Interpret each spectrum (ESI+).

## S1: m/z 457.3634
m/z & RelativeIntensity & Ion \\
81.0705 & 71 & C6H9+ \\
93.0704 & 40 & C7H9+ \\
95.0860 & 64 & C7H11+ \\
107.0859 & 55 & C8H11+ \\
109.1017 & 54 & C8H13+ \\
121.1015 & 42 &  \\
133.1014 & 45 &  \\
142.1228 & 86 & C8H16NO+ \\
234.2215 & 41 & C16H28N+ \\
262.2165 & 67 &  \\
279.2428 & 46 &  \\
280.2272 & 49 & C17H30NO2+ \\
316.2490 & 38 & C17H34NO4+ \\
385.3212 & 79 &  \\
403.3321 & 164 & C25H43N2O2+ \\
421.3426 & 210 & C25H45N2O3+ \\
439.3529 & 175 & C25H47N2O4+ \\
457.3636 & 999 & precursor \\
C25H49N2O5+; most likely C25H48N2O5 as [M+H]+. No structure assigned. tR 446 s.

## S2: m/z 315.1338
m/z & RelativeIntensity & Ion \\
81.0706 & 144 & C6H9+ \\
91.0548 & 109 & C7H7+ \\
93.0705 & 110 & C7H9+ \\
95.0860 & 120 & C7H11+ \\
105.0703 & 147 & C8H9+ \\
107.0858 & 115 & C8H11+ \\
109.0654 & 111 & C7H9O+ \\
131.0857 & 113 & C10H11+ \\
145.1012 & 130 &  \\
157.1010 & 125 & C12H13+ \\
227.1191 & 546 & C14H15N2O+ \\
241.1327 & 150 &  \\
255.1133 & 999 & C15H15N2O2+ \\
255.1379 & 118 &  \\
269.1268 & 171 &  \\
269.1546 & 138 &  \\
297.1228 & 952 &  \\
297.1506 & 110 &  \\
C17H19N2O4+; most likely C17H18N2O4 as [M+H]+. No structure assigned. tR 448 s.
Structure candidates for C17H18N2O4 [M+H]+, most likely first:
  0.06 C=CC1=C(C)C(=O)NC1=Cc1[nH]c(C=O)c(CCC(=O)O)c1C
  0.06 C=CC1=C(C)C(=Cc2[nH]c(C=O)c(CCC(=O)O)c2C)NC1=O
  0.04 O=C(O)CCc1nc2cc3c4c(c2oc1=O)CCCN4CCC3
  0.84 not listed

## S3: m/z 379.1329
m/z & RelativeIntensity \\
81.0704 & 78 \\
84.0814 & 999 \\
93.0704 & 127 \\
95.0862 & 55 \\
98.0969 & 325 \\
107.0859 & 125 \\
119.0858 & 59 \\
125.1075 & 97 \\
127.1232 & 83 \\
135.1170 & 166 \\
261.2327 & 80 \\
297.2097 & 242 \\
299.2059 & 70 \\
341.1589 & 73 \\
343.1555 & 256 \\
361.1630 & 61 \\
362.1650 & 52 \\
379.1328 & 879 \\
Small ions: 135.1170 C10H15+, 127.1232 C7H15N2+, 125.1075 C7H13N2+, 119.0858 C9H11+, 107.0859 C8H11+, 98.0969 C6H12N+, 95.0862 C7H11+, 93.0704 C7H9+, 84.0814 C5H10N+, 81.0704 C6H9+. tR 450 s.

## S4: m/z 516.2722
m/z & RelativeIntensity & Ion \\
86.0970 & 231 & C5H12N+ \\
104.1074 & 951 & C5H14NO+ \\
125.0000 & 97 & C2H6O4P+ \\
184.0734 & 999 & C5H15NO4P+ \\
498.2622 & 70 & C25H41NO7P+ \\
516.2725 & 177 & precursor \\
Tentatively the lipid LPC 17:5;O (C25H42NO8P, [M+H]+). tR 451 s.

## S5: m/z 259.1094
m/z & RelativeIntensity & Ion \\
93.0704 & 226 & C7H9+ \\
95.0861 & 172 & C7H11+ \\
99.0445 & 142 & C5H7O2+ \\
107.0859 & 999 & C8H11+ \\
111.0808 & 474 & C7H11O+ \\
113.0600 & 153 & C6H9O2+ \\
119.0858 & 158 & C9H11+ \\
121.1015 & 250 &  \\
123.0807 & 197 & C8H11O+ \\
125.0963 & 601 & C8H13O+ \\
139.0754 & 507 & C8H11O2+ \\
145.1012 & 362 &  \\
147.0805 & 155 & C10H11O+ \\
163.1118 & 570 & C11H15O+ \\
165.0911 & 370 & C10H13O2+ \\
181.1224 & 240 & C11H17O2+ \\
205.1223 & 383 & C13H17O2+ \\
259.1099 & 896 & precursor \\
Ion formula probably C14H20KO2+. Another ion of the same compound would help confirm this. tR 451 s.

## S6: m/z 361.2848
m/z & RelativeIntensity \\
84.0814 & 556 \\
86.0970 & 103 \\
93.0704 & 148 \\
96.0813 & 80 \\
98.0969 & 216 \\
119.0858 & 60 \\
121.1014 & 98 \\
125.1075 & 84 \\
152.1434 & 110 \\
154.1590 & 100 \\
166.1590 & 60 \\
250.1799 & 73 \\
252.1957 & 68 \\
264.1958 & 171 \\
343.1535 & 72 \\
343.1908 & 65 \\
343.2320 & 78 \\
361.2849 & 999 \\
Formula candidates: C22H37N2O2+ (score 0.60, explains 75%). Top candidate: [M+H]+ of C22H36N2O2. Under C22H37N2O2+: peaks explained: 264.1958 C16H26NO2+, 252.1957 C15H26NO2+, 250.1799 C15H24NO2+, 166.1590 C11H20N+, 154.1590 C10H20N+, 152.1434 C10H18N+, 125.1075 C7H13N2+, 119.0858 C9H11+, 98.0969 C6H12N+, 96.0813 C6H10N+, 93.0704 C7H9+, 86.0970 C5H12N+, 84.0814 C5H10N+. tR 452 s.

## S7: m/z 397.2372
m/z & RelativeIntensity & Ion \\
105.0702 & 65 & C8H9+ \\
119.0857 & 89 & C9H11+ \\
131.0856 & 80 & C10H11+ \\
133.1012 & 68 &  \\
143.0855 & 63 & C11H11+ \\
145.1011 & 97 &  \\
147.0804 & 62 & C10H11O+ \\
151.0753 & 153 & C9H11O2+ \\
159.0804 & 101 & C11H11O+ \\
165.0909 & 89 & C10H13O2+ \\
171.1167 & 196 & C13H15+ \\
189.1273 & 60 & C13H17O+ \\
199.1116 & 112 & C14H15O+ \\
207.1380 & 60 & C13H19O2+ \\
217.1220 & 71 & C14H17O2+ \\
242.1298 & 61 & C16H18O2+• \\
379.2266 & 62 &  \\
397.2373 & 999 & precursor \\
C25H33O4+; most likely C25H32O4 as [M+H]+. No structure assigned. tR 454 s.

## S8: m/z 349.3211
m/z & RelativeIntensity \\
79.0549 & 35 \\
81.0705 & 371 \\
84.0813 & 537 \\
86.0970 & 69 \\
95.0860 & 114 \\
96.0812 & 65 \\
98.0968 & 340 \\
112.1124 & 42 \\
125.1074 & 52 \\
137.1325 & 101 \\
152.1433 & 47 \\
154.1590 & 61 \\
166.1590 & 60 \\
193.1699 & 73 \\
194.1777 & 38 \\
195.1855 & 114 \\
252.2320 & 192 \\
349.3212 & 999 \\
Formula candidates: C22H41N2O+ (score 0.60, explains 75%). Top candidate: [M+H]+ of C22H40N2O. Under C22H41N2O+: peaks explained: 252.2320 C16H30NO+, 195.1855 C12H23N2+, 193.1699 C12H21N2+, 166.1590 C11H20N+, 154.1590 C10H20N+, 152.1433 C10H18N+, 137.1325 C10H17+, 125.1074 C7H13N2+, 112.1124 C7H14N+, 98.0968 C6H12N+, 96.0812 C6H10N+, 95.0860 C7H11+, 86.0970 C5H12N+, 84.0813 C5H10N+, 81.0705 C6H9+, 79.0549 C6H7+. tR 454 s.

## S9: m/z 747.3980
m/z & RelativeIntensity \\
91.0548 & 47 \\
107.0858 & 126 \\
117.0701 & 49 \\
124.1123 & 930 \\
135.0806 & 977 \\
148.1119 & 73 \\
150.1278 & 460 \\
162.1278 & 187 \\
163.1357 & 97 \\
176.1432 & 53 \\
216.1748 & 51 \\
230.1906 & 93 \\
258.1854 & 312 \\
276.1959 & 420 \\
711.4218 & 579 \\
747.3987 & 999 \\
Small ions: 162.1278 C11H16N+, 150.1278 C10H16N+, 135.0806 C9H11O+, 124.1123 C8H14N+, 117.0701 C9H9+, 107.0858 C8H11+. tR 455 s.

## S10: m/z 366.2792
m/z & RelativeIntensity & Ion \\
93.0704 & 43 & C7H9+ \\
105.0703 & 40 & C8H9+ \\
107.0859 & 50 & C8H11+ \\
119.0858 & 48 & C9H11+ \\
134.0965 & 43 & C9H12N+ \\
157.1011 & 49 & C12H13+ \\
176.1434 & 125 & C12H18N+ \\
257.1537 & 59 &  \\
285.1485 & 77 &  \\
303.1590 & 110 &  \\
313.1433 & 58 &  \\
313.1799 & 52 &  \\
331.1539 & 155 &  \\
331.1908 & 92 &  \\
348.2686 & 75 & C25H34N+ \\
349.1643 & 151 &  \\
349.2018 & 51 &  \\
366.2792 & 999 & precursor \\
Ion formula probably C25H36NO+. A better scan would help confirm this. tR 456 s.

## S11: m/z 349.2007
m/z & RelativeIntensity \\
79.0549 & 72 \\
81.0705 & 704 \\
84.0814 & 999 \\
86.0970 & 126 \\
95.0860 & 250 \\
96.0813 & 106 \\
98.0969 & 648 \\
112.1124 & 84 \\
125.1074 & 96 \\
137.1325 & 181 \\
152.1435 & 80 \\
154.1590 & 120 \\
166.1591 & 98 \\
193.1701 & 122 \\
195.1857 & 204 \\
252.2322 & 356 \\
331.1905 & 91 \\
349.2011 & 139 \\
Small ions: 166.1591 C11H20N+, 154.1590 C10H20N+, 152.1435 C10H18N+, 137.1325 C10H17+, 125.1074 C7H13N2+, 112.1124 C7H14N+, 98.0969 C6H12N+, 96.0813 C6H10N+, 95.0860 C7H11+, 86.0970 C5H12N+, 84.0814 C5H10N+, 81.0705 C6H9+, 79.0549 C6H7+. tR 456 s.

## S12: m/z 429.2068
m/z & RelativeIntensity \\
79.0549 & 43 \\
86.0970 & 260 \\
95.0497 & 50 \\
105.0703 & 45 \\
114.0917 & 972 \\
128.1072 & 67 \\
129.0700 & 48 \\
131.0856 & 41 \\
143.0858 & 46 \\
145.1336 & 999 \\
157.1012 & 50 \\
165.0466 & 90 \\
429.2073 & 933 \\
Formula candidates: C22H35Cl2N2O2+ (score 0.37, explains 97%). Small ions: 145.1336 C7H17N2O+, 128.1072 C7H14NO+, 114.0917 C6H12NO+, 86.0970 C5H12N+. tR 456 s.

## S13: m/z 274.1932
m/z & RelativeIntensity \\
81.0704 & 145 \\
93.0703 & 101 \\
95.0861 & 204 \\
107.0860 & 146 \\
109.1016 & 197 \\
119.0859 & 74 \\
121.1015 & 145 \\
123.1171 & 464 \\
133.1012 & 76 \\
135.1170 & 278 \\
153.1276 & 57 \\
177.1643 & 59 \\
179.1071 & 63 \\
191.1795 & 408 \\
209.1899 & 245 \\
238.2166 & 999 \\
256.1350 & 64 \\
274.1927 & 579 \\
Losses from the precursor: HCl to 238.2166. Small ions: 153.1276 C10H17O+, 135.1170 C10H15+, 123.1171 C9H15+, 119.0859 C9H11+, 109.1016 C8H13+, 107.0860 C8H11+, 95.0861 C7H11+, 93.0703 C7H9+, 81.0704 C6H9+. tR 456 s.

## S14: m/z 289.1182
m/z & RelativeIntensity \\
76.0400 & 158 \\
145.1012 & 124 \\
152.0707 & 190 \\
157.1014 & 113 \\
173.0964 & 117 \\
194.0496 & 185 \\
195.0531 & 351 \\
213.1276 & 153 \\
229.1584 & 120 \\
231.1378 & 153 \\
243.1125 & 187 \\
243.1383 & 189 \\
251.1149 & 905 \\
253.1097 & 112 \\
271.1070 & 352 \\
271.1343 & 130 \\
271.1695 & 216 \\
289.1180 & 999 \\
C15H17N2O4+; most likely C15H16N2O4 as [M+H]+. No structure assigned. tR 457 s.

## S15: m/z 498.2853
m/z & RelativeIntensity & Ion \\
81.0706 & 139 & C6H9+ \\
93.0705 & 137 & C7H9+ \\
95.0496 & 139 & C6H7O+ \\
95.0861 & 166 & C7H11+ \\
105.0704 & 117 & C8H9+ \\
107.0860 & 150 & C8H11+ \\
109.0651 & 117 & C7H9O+ \\
109.1017 & 115 & C8H13+ \\
119.0857 & 165 & C9H11+ \\
121.1013 & 159 &  \\
131.0857 & 120 & C10H11+ \\
133.1014 & 154 &  \\
135.0806 & 129 & C9H11O+ \\
145.1008 & 134 &  \\
149.0966 & 119 & C10H13O+ \\
159.1174 & 118 & C12H15+ \\
438.2607 & 124 &  \\
498.2848 & 999 & precursor \\
Ion formula probably C29H40NO6+. tR 458 s.

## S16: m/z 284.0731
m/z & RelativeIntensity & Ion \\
75.0003 & 42 & C3H4Cl+ \\
103.0314 & 38 & C5H8Cl+ \\
134.0462 & 43 & C5H4N5+ \\
165.0229 & 36 & C6H5N4S+ \\
175.0979 & 51 & C9H11N4+ \\
182.0496 & 548 & C6H8N5S+ \\
194.0496 & 115 & C7H8N5S+ \\
200.0930 & 39 & C10H10N5+ \\
205.0543 & 72 & C9H9N4S+ \\
216.0465 & 29 &  \\
231.0699 & 391 &  \\
248.0964 & 640 & C11H14N5S+ \\
249.1488 & 26 &  \\
267.1588 & 34 &  \\
284.0731 & 999 & precursor \\
C11H15ClN5S+; most likely C11H14ClN5S as [M+H]+. No structure assigned. tR 458 s.

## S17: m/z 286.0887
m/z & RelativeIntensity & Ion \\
182.0495 & 159 & C6H8N5S+ \\
194.0495 & 630 &  \\
250.1120 & 999 & C11H16N5S+ \\
C11H17ClN5S+; most likely C11H16ClN5S as [M+H]+. No structure assigned. tR 460 s.

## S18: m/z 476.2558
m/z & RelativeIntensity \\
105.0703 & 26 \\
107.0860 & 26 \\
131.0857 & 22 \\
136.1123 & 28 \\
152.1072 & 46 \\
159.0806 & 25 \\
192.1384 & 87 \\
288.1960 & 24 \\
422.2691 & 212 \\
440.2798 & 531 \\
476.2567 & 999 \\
Losses from the precursor: HCl to 440.2798. Small ions: 152.1072 C9H14NO+, 136.1123 C9H14N+. tR 460 s.

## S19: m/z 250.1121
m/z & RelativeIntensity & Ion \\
107.0858 & 71 & C8H11+ \\
109.1020 & 72 & C8H13+ \\
119.0860 & 70 &  \\
133.1017 & 101 &  \\
165.0234 & 83 & C6H5N4S+ \\
173.0966 & 79 &  \\
182.0497 & 235 & C6H8N5S+ \\
186.1366 & 89 &  \\
190.1316 & 71 &  \\
194.0496 & 999 & C7H8N5S+ \\
204.1480 & 119 &  \\
214.1308 & 66 &  \\
218.1193 & 66 &  \\
232.0993 & 66 &  \\
232.1387 & 231 &  \\
232.1711 & 82 &  \\
233.1178 & 99 &  \\
250.1123 & 676 & precursor \\
Ion formula probably C11H16N5S+. tR 460 s.
Structure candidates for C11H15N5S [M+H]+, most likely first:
  0.31 N-(3-methylbut-2-enyl)-2-methylsulfanyl-7H-purin-6-amine, CSc1nc(NCC=C(C)C)c2[nH]cnc2n1
  0.69 not listed

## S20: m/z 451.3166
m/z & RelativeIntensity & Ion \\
81.0705 & 304 & C6H9+ \\
95.0860 & 90 & C7H11+ \\
100.0761 & 999 & C5H10NO+ \\
125.1075 & 85 & C7H13N2+ \\
126.0915 & 257 & C7H12NO+ \\
143.1180 & 63 & C7H15N2O+ \\
144.0655 & 134 & C6H10NO3+ \\
168.1383 & 670 & C10H18NO+ \\
185.1285 & 176 & C9H17N2O2+ \\
186.1125 & 310 & C9H16NO3+ \\
194.1176 & 57 & C11H16NO2+ \\
203.1390 & 157 & C9H19N2O3+ \\
271.2015 & 382 & C14H27N2O3+ \\
365.3160 & 121 &  \\
407.3267 & 268 & C24H43N2O3+ \\
451.3172 & 100 & precursor \\
C25H43N2O5+; most likely C25H42N2O5 as [M+H]+. No structure assigned. tR 462 s.

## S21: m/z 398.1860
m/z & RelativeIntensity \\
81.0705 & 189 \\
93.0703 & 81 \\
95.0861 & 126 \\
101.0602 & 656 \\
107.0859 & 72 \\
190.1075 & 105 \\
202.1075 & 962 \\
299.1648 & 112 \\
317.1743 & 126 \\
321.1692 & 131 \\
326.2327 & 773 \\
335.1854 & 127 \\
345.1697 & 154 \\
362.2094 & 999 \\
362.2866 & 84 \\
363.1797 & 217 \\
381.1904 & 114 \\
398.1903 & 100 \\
Losses from the precursor: HCl to 362.2094. Small ions: 107.0859 C8H11+, 101.0602 C5H9O2+, 95.0861 C7H11+, 93.0703 C7H9+, 81.0705 C6H9+. tR 463 s.

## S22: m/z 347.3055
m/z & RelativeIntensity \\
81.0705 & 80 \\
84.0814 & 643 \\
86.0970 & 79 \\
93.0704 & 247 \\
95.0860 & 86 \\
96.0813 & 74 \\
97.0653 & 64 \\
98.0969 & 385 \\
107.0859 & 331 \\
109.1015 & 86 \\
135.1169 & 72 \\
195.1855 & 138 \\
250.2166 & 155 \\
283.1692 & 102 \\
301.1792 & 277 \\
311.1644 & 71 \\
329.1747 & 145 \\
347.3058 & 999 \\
Formula candidates: C22H39N2O+ (score 0.51, explains 75%). Top candidate: [M+H]+ of C22H38N2O. Under C22H39N2O+: main product ions: 250.2166 C16H28NO+, 195.1855 C12H23N2+, 135.1169 C10H15+, 109.1015 C8H13+, 107.0859 C8H11+, 98.0969 C6H12N+, 97.0653 C6H9O+, 96.0813 C6H10N+, 95.0860 C7H11+, 93.0704 C7H9+, 86.0970 C5H12N+, 84.0814 C5H10N+, 81.0705 C6H9+. tR 464 s.

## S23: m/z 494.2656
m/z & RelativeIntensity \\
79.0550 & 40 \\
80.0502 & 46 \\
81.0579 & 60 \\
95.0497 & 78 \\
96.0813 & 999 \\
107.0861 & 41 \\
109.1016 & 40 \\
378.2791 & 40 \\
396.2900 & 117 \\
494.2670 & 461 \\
Formula candidates: C26H41NO6P+ (score 0.74, explains 96%). Top candidate: [M+H]+ of C26H40NO6P. Under C26H41NO6P+: main product ions: 396.2900 C26H38NO2+, 109.1016 C8H13+, 107.0861 C8H11+, 96.0813 C6H10N+, 95.0497 C6H7O+, 80.0502 C5H6N+, 79.0550 C6H7+. Losses from the precursor: H3PO4 to 396.2900. tR 465 s.

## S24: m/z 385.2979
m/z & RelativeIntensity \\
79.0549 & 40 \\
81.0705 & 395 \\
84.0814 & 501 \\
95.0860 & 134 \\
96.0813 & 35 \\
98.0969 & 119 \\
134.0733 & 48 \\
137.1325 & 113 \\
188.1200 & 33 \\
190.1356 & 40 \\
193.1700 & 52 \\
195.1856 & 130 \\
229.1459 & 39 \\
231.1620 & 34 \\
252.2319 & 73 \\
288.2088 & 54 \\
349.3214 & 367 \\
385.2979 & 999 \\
Losses from the precursor: HCl to 349.3214. Small ions: 137.1325 C10H17+, 98.0969 C6H12N+, 96.0813 C6H10N+, 95.0860 C7H11+, 84.0814 C5H10N+, 81.0705 C6H9+, 79.0549 C6H7+. tR 468 s.

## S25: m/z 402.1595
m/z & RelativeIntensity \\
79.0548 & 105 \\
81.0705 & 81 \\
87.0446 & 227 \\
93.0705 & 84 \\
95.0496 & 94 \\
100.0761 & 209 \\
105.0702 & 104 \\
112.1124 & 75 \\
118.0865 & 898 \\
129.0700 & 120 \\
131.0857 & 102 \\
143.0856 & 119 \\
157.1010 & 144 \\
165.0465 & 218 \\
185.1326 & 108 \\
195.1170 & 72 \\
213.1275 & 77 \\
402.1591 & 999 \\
Small ions: 143.0856 C11H11+, 131.0857 C10H11+, 129.0700 C10H9+, 118.0865 C5H12NO2+, 112.1124 C7H14N+, 105.0702 C8H9+, 100.0761 C5H10NO+, 95.0496 C6H7O+, 93.0705 C7H9+, 87.0446 C4H7O2+, 81.0705 C6H9+, 79.0548 C6H7+. tR 469 s.

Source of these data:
Source given for the study: environmental samples
Instrument: Q Exactive
Preparation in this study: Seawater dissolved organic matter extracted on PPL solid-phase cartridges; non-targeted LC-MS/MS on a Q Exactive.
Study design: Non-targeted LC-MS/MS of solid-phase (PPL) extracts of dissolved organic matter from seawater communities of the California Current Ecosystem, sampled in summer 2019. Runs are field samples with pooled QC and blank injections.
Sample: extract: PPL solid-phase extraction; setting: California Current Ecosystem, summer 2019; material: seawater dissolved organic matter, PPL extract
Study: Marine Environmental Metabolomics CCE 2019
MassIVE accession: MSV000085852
